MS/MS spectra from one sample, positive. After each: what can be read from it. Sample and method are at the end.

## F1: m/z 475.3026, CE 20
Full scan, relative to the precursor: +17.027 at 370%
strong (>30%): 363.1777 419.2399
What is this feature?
Composition C28H44O4P+; not identified further. A better scan would help confirm this. Much of the strong signal is not assigned to this ion. It comes off at 1.1 min.

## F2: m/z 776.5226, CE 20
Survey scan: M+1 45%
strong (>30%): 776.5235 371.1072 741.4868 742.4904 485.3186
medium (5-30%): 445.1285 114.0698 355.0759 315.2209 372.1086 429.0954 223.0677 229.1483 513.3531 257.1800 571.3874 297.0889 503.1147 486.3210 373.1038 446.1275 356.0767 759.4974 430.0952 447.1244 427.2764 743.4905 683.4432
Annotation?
Best ion formula, uncertain: C42H76NNaO8P+. This spectrum alone may not be enough to confirm it. It comes off at 1.8 min.
Peaks:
571.3874 C33H57NaO4P+
759.4974 C42H73NaO8P+ (NH3 lost)
776.5235 C42H76NNaO8P+ (precursor)

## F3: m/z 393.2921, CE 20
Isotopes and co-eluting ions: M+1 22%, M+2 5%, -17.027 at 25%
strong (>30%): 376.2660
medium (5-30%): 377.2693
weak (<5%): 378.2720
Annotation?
Composition C21H37N4O3+; not identified further. It comes off at 1.8 min.

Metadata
Species: Homo sapiens
Instrument: Bruker Impact II QqTOF
This injection: clinical group: decompensated NAFLD-related cirrhosis; material: serum; method: HILIC; SeQuant ZIC-pHILIC Column; Bruker Impact II QqTOF; chromatography: HILIC; SeQuant ZIC-pHILIC Column
Data set: Cirrhosis-related metabolomics study
